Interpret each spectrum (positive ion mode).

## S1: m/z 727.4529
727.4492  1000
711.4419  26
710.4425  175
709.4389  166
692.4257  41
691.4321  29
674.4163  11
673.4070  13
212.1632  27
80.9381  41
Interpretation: Neutral losses: H2O to 709.4389. Tentative composition C41H63N2O9+. A better scan would help confirm this. Retention 7.3 min.

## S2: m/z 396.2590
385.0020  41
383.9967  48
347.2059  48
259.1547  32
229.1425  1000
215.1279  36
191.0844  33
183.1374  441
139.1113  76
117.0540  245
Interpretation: C18H38NO8+; most likely C18H34O8 as [M+NH4]+. No structure assigned. Retention 6.8 min.

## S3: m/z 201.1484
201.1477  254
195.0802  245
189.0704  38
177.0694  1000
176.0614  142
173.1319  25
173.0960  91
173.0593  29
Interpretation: Tentative composition C11H21O3+. Possibly formed in the source. Retention 6.8 min.

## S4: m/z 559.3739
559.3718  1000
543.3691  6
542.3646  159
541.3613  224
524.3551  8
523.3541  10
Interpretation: Neutral losses: H2O to 541.3613. Tentative composition C32H51N2O6+. A better scan would help confirm this. (p = 0.78). Retention 6.8 min.
Structure candidates for C32H50N2O6 [M+H]+, most likely first: 12% CC1(C)CC(C(CC(=O)O)NC(=O)CON=C2C=C3CCC4C(CCC5(C)C4CCC5(C)O)C3(C)CC2)CCO1 | 7% CC1CCC2(OC1)OC1CC3C4CCC5CC(NC(=O)CC(=O)NCCO)CCC5(C)C4CC(=O)C3(C)C1C2C | 81% none of these

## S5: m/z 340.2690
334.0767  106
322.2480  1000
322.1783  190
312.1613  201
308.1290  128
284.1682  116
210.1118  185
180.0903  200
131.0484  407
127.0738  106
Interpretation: The ion is C16H38NO6+. A better scan would help confirm this. Retention 7.1 min.

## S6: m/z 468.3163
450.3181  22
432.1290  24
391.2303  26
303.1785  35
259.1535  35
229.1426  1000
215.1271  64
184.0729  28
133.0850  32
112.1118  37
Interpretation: Formula candidates: C22H46NO9+ (score 0.72, explains 49%). The first would be C22H42O9 as [M+NH4]+. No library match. Retention 6.9 min.

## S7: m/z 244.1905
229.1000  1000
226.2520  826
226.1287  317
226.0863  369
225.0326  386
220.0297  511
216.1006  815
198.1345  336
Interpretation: The ion is C13H26NO3+. A better scan would help confirm this. Retention 6.4 min.

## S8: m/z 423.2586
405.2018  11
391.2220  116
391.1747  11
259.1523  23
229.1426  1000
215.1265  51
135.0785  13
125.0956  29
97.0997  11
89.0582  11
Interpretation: [M+H]+ of C20H38O9; a weak lead is O=C(O)CCCCCCCCC(=O)OCCOCCOCCOCCOCCO or something close to it. (p = 0.51). Retention 6.9 min.
Structure candidates for C20H38O9 [M+H]+, most likely first: 36% O=C(O)CCCCCCCCC(=O)OCCOCCOCCOCCOCCO | 64% none of these

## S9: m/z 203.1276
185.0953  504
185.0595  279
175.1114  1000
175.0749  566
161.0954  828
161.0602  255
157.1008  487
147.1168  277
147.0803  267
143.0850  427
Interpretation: Tentative composition C10H19O4+. Possibly formed in the source. Retention 7.2 min.

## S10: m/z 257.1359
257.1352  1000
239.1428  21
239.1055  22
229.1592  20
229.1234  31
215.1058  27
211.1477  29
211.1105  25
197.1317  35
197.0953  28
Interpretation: The ion is C11H22NaO5+. This ion alone may not settle the call. Retention 6.3 min.

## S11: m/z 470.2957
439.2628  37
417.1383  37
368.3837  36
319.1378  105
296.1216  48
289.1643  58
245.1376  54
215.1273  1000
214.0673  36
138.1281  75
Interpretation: C21H44NO10+; most likely C21H40O10 as [M+NH4]+. No structure assigned. A better scan would help confirm this. (p = 0.91). Retention 6.4 min.
Structure candidates for C21H40O10 [M+NH4]+, most likely first: 19% O=C(O)CCCCCCCC(=O)OCCOCCOCCOCCOCCOCCO (in silico) | 81% none of these

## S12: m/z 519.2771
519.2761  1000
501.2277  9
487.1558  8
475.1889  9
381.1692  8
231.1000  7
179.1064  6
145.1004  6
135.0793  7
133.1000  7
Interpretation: C23H44NaO11+; most likely C23H44O11 as [M+Na]+. No structure assigned. This ion alone may not settle the call. (p = 0.90). Retention 6.5 min.

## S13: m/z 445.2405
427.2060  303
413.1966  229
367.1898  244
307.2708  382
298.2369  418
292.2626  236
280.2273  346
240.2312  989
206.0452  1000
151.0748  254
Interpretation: Fragments with one fitting formula: 151.0748 C9H11O2+. No formula scored well. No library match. Retention 7.5 min.

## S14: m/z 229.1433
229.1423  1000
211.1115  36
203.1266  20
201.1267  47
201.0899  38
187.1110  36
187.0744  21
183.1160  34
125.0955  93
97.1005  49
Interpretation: Neutral losses: C5H8O4 to 97.1005. Tentative composition C12H21O4+. Retention 6.3 min.

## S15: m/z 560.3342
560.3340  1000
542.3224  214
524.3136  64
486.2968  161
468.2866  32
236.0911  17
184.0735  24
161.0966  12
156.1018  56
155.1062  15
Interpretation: Neutral losses: H2O to 542.3224. Fragments with one fitting formula: 155.1062 C9H15O2+. No formula scored well. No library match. Retention 6.7 min.

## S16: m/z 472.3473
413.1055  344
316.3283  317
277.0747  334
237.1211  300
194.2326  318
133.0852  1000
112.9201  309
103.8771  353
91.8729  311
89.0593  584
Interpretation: The ion is C22H50NO9+. A better scan would help confirm this. Retention 7.4 min.

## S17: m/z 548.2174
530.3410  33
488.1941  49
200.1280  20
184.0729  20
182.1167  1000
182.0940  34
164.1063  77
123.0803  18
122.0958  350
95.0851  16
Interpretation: Fragments with one fitting formula: 164.1063 C10H14NO+, 122.0958 C8H12N+. No formula scored well. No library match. Retention 6.7 min.

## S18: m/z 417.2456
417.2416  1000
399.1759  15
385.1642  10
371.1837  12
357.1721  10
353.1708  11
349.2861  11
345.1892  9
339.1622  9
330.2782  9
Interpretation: Tentative composition C19H38NaO8+. A better scan would help confirm this. Retention 6.7 min.

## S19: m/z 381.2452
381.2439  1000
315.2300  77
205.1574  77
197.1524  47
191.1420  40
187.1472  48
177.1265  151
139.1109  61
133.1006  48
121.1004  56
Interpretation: Fragments with one fitting formula: 139.1109 C9H15O+, 133.1006 C10H13+, 121.1004 C9H13+. Formula candidates: C22H37O3S+ (score 0.75, explains 100%). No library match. Retention 6.9 min.

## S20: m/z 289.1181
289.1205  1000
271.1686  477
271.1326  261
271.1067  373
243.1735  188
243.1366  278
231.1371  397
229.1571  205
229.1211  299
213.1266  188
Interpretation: Neutral losses: H2O to 271.1067. The ion is C15H17N2O4+. A better scan would help confirm this. Retention 6.6 min.

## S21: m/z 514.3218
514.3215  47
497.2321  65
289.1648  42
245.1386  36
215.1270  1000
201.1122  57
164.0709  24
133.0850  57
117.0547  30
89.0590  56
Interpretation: Tentative composition C23H48NO11+. The call may need more than this one scan. (p = 0.62). Retention 6.5 min.

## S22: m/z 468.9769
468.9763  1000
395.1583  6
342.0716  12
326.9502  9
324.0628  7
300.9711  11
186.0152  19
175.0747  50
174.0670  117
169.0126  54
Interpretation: Formula candidates: C15H11NaO14P+ (score 0.23, explains 81%). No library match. Retention 7.1 min.

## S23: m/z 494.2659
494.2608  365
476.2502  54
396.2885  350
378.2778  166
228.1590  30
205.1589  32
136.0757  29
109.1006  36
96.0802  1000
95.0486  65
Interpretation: Neutral losses: H3PO4 to 396.2885. Fragments with one fitting formula: 96.0802 C6H10N+, 95.0486 C6H7O+. No formula scored well. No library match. Retention 6.8 min.

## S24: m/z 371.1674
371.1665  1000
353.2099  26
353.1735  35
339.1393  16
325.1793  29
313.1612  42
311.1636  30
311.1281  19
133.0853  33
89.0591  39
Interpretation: Neutral losses: CH4O to 339.1393. Fragments with one fitting formula: 133.0853 C6H13O3+, 89.0591 C4H9O2+. Often a marker: 133.0853 (polyethylene glycol unit), 89.0591 (polyethylene glycol unit); isomers are possible. No formula scored well. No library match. Retention 6.8 min.

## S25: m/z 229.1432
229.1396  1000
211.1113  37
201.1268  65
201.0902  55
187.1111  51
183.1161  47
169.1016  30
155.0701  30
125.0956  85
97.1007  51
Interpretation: Neutral losses: C5H8O4 to 97.1007. Fragments with one fitting formula: 125.0956 C8H13O+, 97.1007 C7H13+. No formula scored well. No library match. Retention 6.7 min.

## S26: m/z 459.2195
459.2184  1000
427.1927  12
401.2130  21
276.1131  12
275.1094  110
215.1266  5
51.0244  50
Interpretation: Neutral losses: CH4O to 427.1927. C20H36NaO10+; most likely C20H36O10 as [M+Na]+. No structure assigned. Likely class: Carboxylic acids and derivatives. (p = 0.84). Retention 7.0 min.

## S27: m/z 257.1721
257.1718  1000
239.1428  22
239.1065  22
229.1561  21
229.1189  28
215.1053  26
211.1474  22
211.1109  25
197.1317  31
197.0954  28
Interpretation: The ion is C12H26NaO4+. This ion alone may not settle the call. Retention 6.8 min.

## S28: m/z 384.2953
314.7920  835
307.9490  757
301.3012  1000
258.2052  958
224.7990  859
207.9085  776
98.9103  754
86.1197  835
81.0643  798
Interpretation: The ion is C18H42NO7+. A better scan would help confirm this. Retention 7.2 min.

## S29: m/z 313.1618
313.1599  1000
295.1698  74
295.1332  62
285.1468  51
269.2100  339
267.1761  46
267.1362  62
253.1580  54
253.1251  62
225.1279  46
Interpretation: Tentative composition C14H26NaO6+. This ion alone may not settle the call. Retention 6.5 min.

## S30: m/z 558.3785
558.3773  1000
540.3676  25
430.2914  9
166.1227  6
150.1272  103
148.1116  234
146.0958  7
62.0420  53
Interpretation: Fragments with one fitting formula: 150.1272 C10H16N+, 148.1116 C10H14N+. No formula scored well. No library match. Retention 6.4 min.

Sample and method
Source given for the study: environmental samples
Acquired on: LTQ Orbitrap Elite
Sample: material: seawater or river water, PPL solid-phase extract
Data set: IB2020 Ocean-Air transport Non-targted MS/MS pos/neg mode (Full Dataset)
